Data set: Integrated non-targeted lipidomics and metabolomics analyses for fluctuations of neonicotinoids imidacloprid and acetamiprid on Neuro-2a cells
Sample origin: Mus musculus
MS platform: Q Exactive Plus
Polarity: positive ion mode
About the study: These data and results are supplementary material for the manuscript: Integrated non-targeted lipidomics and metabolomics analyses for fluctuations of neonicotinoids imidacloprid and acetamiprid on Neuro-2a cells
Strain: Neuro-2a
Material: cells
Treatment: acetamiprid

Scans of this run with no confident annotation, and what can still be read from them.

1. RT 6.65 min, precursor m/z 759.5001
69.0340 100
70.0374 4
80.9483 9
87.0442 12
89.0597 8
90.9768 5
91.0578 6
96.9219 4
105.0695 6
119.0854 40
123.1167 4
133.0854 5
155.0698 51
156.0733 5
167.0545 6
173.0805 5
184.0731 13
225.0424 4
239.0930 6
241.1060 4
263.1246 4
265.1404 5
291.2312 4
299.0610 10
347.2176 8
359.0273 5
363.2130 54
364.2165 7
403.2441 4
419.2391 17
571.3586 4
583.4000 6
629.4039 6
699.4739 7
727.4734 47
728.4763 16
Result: Low-mass fragments fit 119.0854 C9H11+, 105.0695 C8H9+, 89.0597 C4H9O2+, 87.0442 C4H7O2+, 69.0340 C4H5O+. No formula scored well. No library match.

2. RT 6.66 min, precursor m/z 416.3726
57.0705 9 C4H9+
69.0705 10 C5H9+
71.0860 10 C5H11+
80.9482 32
81.0702 23 C6H9+
82.9451 13
83.0859 7 C6H11+
84.0811 62 C5H10N+
85.0652 10 C5H9O+
89.0599 25
90.9768 38
91.0577 12
95.0856 18 C7H11+
97.1012 10 C7H13+
102.0914 18 C5H12NO+
103.0391 6 C4H7O3+
107.9667 9
109.1011 11 C8H13+
115.0863 10
119.0854 100 C9H11+
120.0889 11
123.1166 82
124.1201 9
133.0857 15
135.1167 7 C10H15+
149.0201 7
166.1583 14 C11H20N+
182.0572 56
202.1066 16
236.1487 8
284.1846 18
311.2935 43 C20H39O2+
312.2960 8
352.3563 6 C23H46NO+ (loss of CH2O2 + H2O)
368.3510 73 C23H46NO2+ (loss of CH4O2)
369.3545 16
Result: Tentative composition C24H50NO4+. A better scan would help confirm this.

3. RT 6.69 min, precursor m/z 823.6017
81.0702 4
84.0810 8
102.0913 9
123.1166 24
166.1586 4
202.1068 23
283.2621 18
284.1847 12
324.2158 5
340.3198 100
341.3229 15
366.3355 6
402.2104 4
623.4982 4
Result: Low-mass fragments fit 102.0913 C5H12NO+, 84.0810 C5H10N+. No formula scored well. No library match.

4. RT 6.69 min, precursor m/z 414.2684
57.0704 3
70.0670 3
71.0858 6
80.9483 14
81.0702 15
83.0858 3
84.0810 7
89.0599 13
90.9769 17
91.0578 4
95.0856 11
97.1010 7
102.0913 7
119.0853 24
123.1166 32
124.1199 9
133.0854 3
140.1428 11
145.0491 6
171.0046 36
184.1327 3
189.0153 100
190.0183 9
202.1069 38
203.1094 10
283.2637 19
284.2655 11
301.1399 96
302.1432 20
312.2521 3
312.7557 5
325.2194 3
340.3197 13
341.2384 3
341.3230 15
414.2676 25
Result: Low-mass fragments fit 140.1428 C9H18N+, 119.0853 C9H11+, 102.0913 C5H12NO+, 97.1010 C7H13+, 95.0856 C7H11+, 89.0599 C4H9O2+, 84.0810 C5H10N+, 81.0702 C6H9+, 71.0858 C5H11+. No formula scored well. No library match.

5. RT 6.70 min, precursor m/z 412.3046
57.0705 7 C4H9+
58.0657 6
62.0607 6
71.0861 7 C5H11+
80.9482 8
81.0702 25 C6H9+
83.0857 6 C6H11+
84.0810 8
85.1014 6 C6H13+
95.0857 10 C7H11+
97.1013 5 C7H13+
102.0914 16
109.1010 5 C8H13+
123.1166 62
124.1201 6
129.1020 8
140.1430 25
145.0489 11 C6H9O4+
151.0746 5 C9H11O2+
171.0047 18
184.1326 22 C10H18NO2+
189.0153 40
202.1068 100 C9H16NO4+
203.1103 11
228.1226 6 C11H18NO4+
283.2621 72 C18H35O2+
284.2647 13
301.1400 50
312.2527 24 C18H34NO3+
312.7538 8
324.2156 18 C18H30NO4+ (loss of C5H12O)
327.0767 23
328.0802 5
340.3198 59 C21H42NO2+ (loss of C2O3)
341.2424 14
341.3230 12
Result: Tentative composition C23H42NO5+. This spectrum alone may not be enough to confirm it.

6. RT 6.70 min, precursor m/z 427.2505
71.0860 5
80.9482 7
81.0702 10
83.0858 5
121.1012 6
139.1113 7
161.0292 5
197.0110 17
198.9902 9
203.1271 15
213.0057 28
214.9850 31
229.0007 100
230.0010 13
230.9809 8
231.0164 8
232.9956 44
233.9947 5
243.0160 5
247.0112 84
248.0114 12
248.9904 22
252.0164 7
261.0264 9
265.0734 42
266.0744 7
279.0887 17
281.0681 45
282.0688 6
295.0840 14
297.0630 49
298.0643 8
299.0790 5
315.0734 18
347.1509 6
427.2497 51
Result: Low-mass fragments fit 83.0858 C6H11+, 81.0702 C6H9+. No formula scored well. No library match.

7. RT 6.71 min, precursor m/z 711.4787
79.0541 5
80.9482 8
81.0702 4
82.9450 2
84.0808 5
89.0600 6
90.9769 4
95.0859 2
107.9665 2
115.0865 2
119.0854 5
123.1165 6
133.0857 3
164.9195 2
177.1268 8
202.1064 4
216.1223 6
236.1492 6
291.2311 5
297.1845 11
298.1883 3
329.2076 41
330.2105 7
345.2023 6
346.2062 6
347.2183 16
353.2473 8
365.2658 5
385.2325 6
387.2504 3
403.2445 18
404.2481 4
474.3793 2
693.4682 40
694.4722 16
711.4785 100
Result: Low-mass fragments fit 133.0857 C6H13O3+, 119.0854 C9H11+, 115.0865 C5H11N2O+, 95.0859 C7H11+, 89.0600 C4H9O2+, 84.0808 C5H10N+, 81.0702 C6H9+, 79.0541 C6H7+. Candidate ion formulas, none certain: C38H67N2O10+, score 0.28. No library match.

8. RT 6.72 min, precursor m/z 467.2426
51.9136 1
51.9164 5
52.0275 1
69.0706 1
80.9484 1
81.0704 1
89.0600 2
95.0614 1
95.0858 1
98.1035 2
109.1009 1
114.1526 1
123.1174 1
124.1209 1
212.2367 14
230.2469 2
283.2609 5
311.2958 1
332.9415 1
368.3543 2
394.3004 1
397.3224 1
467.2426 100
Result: Low-mass fragments fit 109.1009 C8H13+, 95.0858 C7H11+, 89.0600 C4H9O2+. No formula scored well. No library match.

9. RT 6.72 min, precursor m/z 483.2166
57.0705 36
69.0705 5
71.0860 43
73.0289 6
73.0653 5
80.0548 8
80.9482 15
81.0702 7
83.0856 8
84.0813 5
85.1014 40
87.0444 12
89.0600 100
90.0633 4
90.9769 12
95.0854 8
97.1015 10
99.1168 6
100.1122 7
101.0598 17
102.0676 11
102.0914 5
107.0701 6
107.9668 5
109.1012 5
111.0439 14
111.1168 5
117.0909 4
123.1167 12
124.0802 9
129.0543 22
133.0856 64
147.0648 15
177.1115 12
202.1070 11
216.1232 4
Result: Candidate ion formulas, none certain: C19H35N2O12+, score 0.70. If C19H35N2O12+: assigned ions: 216.1232 C10H18NO4+, 202.1070 C9H16NO4+, 177.1115 C8H17O4+, 147.0648 C6H11O4+, 133.0856 C6H13O3+, 129.0543 C6H9O3+, 117.0909 C6H13O2+, 111.1168 C8H15+, 111.0439 C6H7O2+, 109.1012 C8H13+, 107.0701 C4H11O3+, 102.0914 C5H12NO+, 101.0598 C5H9O2+, 100.1122 C6H14N+, 99.1168 C7H15+, 97.1015 C7H13+, 95.0854 C7H11+, 89.0600 C4H9O2+, 87.0444 C4H7O2+, 85.1014 C6H13+, 84.0813 C5H10N+, 83.0856 C6H11+, 81.0702 C6H9+, 73.0653 C4H9O+, 73.0289 C3H5O2+, 71.0860 C5H11+, 69.0705 C5H9+, 57.0705 C4H9+. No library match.

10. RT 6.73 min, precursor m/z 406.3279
68.9744 9
360.3226 100 C22H43NNaO+ (loss of CH2O2)
361.3263 18
406.3275 20 C23H45NNaO3+ precursor
Result: Tentative composition C23H45NNaO3+. A better scan would help confirm this.
Candidates for C23H45NO3 [M+Na]+, with the chance of each: Serinolamide A, CCCCCCCCCCCCCC=CCCC(=O)N(C)C(CO)COC (0.19); 11-(dodecanoylamino)undecanoic acid, CCCCCCCCCCCC(=O)NCCCCCCCCCCC(=O)O (0.03); none of these (0.78)

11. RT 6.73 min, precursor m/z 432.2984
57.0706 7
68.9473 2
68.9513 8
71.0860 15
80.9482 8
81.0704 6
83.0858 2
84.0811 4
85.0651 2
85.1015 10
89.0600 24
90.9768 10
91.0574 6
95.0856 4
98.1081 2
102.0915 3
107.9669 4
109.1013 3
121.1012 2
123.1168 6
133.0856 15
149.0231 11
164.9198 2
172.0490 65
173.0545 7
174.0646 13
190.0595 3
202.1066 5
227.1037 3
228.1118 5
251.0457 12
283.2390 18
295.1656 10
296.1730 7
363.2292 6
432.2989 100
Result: Low-mass fragments fit 133.0856 C6H13O3+, 109.1013 C8H13+, 95.0856 C7H11+, 89.0600 C4H9O2+, 85.1015 C6H13+, 84.0811 C5H10N+, 81.0704 C6H9+, 71.0860 C5H11+. No formula scored well. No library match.

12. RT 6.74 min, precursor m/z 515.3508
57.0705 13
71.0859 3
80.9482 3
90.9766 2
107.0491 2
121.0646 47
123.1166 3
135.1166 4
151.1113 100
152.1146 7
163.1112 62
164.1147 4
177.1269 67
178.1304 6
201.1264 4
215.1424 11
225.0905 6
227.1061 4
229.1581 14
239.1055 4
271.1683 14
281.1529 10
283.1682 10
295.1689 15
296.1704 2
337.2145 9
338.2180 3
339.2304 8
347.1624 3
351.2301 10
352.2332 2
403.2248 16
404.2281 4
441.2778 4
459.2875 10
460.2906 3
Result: Candidate ion formulas, none certain: C35H47O3+, score 0.74. If right, neutral C35H46O3, [M+H]+. If C35H47O3+: fragment formulas: 459.2875 C31H39O3+, 441.2778 C31H37O2+, 403.2248 C27H31O3+, 351.2301 C24H31O2+, 339.2304 C23H31O2+, 337.2145 C23H29O2+, 295.1689 C20H23O2+, 283.1682 C19H23O2+, 281.1529 C19H21O2+, 271.1683 C18H23O2+, 239.1055 C16H15O2+, 229.1581 C16H21O+, 227.1061 C15H15O2+, 225.0905 C15H13O2+, 215.1424 C15H19O+, 177.1269 C12H17O+, 163.1112 C11H15O+, 151.1113 C10H15O+, 121.0646 C8H9O+, 57.0705 C4H9+. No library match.

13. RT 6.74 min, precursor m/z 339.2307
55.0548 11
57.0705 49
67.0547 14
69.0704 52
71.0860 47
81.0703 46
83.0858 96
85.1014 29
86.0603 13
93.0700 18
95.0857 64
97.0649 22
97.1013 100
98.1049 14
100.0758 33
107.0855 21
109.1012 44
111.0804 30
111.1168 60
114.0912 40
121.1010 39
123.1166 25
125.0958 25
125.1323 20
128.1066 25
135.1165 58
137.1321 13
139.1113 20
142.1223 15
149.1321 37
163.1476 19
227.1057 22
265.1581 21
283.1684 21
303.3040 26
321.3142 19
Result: Neutral losses: C4H8 to 283.1684. Low-mass fragments fit 163.1476 C12H19+, 149.1321 C11H17+, 137.1321 C10H17+, 135.1165 C10H15+, 128.1066 C7H14NO+, 125.1323 C9H17+, 125.0958 C8H13O+, 114.0912 C6H12NO+, 111.1168 C8H15+, 111.0804 C7H11O+, 109.1012 C8H13+, 107.0855 C8H11+, 100.0758 C5H10NO+, 97.1013 C7H13+, 97.0649 C6H9O+, 95.0857 C7H11+, 93.0700 C7H9+, 86.0603 C4H8NO+, 85.1014 C6H13+, 83.0858 C6H11+, 81.0703 C6H9+, 71.0860 C5H11+, 69.0704 C5H9+, 67.0547 C5H7+, 57.0705 C4H9+, 55.0548 C4H7+. No formula scored well. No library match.

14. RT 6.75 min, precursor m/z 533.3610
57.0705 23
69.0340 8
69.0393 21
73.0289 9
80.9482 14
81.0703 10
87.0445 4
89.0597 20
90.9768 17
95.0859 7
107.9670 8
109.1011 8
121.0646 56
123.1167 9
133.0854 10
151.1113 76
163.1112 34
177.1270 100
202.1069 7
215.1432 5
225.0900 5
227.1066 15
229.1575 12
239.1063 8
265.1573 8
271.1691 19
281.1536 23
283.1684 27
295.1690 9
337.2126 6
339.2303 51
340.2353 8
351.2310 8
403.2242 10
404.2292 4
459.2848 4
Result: Candidate ion formulas, none certain: C35H49O4+, score 0.65. If C35H49O4+: main product ions: 351.2310 C24H31O2+, 339.2303 C23H31O2+, 295.1690 C20H23O2+, 283.1684 C19H23O2+, 281.1536 C19H21O2+, 271.1691 C18H23O2+, 239.1063 C16H15O2+, 227.1066 C15H15O2+, 225.0900 C15H13O2+, 215.1432 C15H19O+, 177.1270 C12H17O+, 163.1112 C11H15O+, 151.1113 C10H15O+, 121.0646 C8H9O+, 109.1011 C8H13+, 95.0859 C7H11+, 81.0703 C6H9+, 73.0289 C3H5O2+, 69.0340 C4H5O+, 57.0705 C4H9+. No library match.

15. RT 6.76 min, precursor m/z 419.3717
57.0341 6 C3H5O+
57.0705 32 C4H9+
68.9351 5
71.0860 80 C5H11+
72.0894 3
75.0445 11 C3H7O2+
85.1015 53 C6H13+
86.1047 3
87.0443 2
89.0603 3
90.9768 5
93.0547 2
131.0699 3
149.0229 100
150.0265 6
167.0343 3
171.1380 3
236.1484 2
Result: Tentative composition C24H51O5+.
Candidates for C24H50O5 [M+H]+, with the chance of each: 2-[2-[2-(2-hexadecoxyethoxy)ethoxy]ethoxy]ethanol, CCCCCCCCCCCCCCCCOCCOCCOCCOCCO (0.49); none of these (0.51)

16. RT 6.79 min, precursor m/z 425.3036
57.0704 8 C4H9+
69.0705 14 C5H9+
71.0859 7 C5H11+
72.0812 21
80.9482 22
81.0702 45 C6H9+
83.0859 11 C6H11+
85.1015 6 C6H13+
86.0968 7
88.1123 16
89.0601 10
90.9768 24
93.0699 8 C7H9+
95.0857 41 C7H11+
97.1011 8 C7H13+
102.0915 6
107.0855 13 C8H11+
107.9666 7
109.1011 35 C8H13+
111.1165 8 C8H15+
119.0854 7 C9H11+
121.1010 20
123.1166 23
133.1009 6 C10H13+
135.1165 16 C10H15+
137.1319 12 C10H17+
147.1166 6 C11H15+
149.1320 21 C11H17+
163.1476 10 C12H19+
167.0697 100 C9H11O3+
168.0736 9
177.1632 7 C13H21+
181.0855 6 C10H13O3+
189.1636 5 C14H21+
207.1015 12 C12H15O3+
220.9344 9
Result: Likely formula C28H40O3 ([M+H]+, ion C28H41O3+). Class: Prenol lipids.
Candidates for C28H40O3 [M+H]+, with the chance of each: COC1=CC(=O)C(C)=C(CC=C(C)CCC=C(C)CCC=C(C)CCC=C(C)C)C1=O (0.45); COC1=CC(=O)C(CC=C(C)CCC=C(C)CCC=C(C)CCC=C(C)C)=C(C)C1=O (in silico) (0.03); none of these (0.52)
